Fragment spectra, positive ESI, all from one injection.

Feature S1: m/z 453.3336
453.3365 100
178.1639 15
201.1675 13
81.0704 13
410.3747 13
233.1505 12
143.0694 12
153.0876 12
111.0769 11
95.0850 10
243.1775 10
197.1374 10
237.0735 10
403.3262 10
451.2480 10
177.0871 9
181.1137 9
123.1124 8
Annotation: Ion formula probably C30H45O3+. A better scan would help confirm this. Eluted at 479 s.

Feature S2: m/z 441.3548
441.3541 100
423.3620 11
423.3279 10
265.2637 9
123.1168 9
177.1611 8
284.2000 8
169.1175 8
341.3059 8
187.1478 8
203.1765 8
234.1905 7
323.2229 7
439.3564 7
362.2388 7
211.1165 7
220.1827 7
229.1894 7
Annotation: Fragments with one fitting formula: 123.1168 C9H15+. Formula: undetermined. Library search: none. Eluted at 482 s.

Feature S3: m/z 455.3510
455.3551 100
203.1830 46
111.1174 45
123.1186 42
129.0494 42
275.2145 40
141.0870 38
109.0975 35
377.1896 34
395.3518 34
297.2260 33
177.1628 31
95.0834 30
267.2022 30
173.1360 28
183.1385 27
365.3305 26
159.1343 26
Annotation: Ion formula probably C30H47O3+. Much of the strong signal is not assigned to this ion. Eluted at 477 s.

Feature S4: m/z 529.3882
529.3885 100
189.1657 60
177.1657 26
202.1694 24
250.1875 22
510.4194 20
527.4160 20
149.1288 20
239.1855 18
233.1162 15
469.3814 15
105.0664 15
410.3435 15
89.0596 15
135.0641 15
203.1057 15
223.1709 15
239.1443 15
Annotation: Composition C33H53O5+; not identified further. A better scan would help confirm this. Much of the strong signal is not assigned to this ion. Eluted at 482 s.

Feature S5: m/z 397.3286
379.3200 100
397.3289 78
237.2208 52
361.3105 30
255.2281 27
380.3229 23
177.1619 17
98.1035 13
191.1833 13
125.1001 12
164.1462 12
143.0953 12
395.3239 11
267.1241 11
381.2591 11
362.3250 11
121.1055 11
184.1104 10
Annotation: Ion formula probably C24H45O4+. Eluted at 484 s.
Peaks: 397.3289 C24H45O4+ precursor; 379.3200 C24H43O3+ (loss of H2O); 361.3105 C24H41O2+ (loss of 2 H2O); 237.2208 C16H29O+

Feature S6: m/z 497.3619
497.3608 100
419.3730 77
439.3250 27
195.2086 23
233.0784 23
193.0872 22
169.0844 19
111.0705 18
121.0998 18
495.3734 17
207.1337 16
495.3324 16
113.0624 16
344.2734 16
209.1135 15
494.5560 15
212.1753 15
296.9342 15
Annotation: Ion formula probably C30H50NaO4+. A better scan would help confirm this. Eluted at 477 s.

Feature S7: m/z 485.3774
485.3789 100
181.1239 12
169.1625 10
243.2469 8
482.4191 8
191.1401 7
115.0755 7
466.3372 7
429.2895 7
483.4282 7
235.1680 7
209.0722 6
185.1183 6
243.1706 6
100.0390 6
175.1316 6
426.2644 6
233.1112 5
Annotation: Ion formula probably C26H54NaO6+. Another ion of the same compound would help confirm this. Eluted at 481 s.

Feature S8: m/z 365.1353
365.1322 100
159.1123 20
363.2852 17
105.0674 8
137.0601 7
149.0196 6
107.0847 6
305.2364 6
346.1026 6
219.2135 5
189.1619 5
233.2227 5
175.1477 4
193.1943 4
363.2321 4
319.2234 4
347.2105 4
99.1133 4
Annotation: Ion formula probably C20H22NaO5+. A better scan would help confirm this. Eluted at 479 s.

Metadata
Source: Homo sapiens
Mass spectrometer: maXis
Preparation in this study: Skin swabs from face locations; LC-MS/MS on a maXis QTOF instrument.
Time: day 1, 0 hours after first use
Treatment: Colgate facial cleanser
Material: facial skin swab
Study: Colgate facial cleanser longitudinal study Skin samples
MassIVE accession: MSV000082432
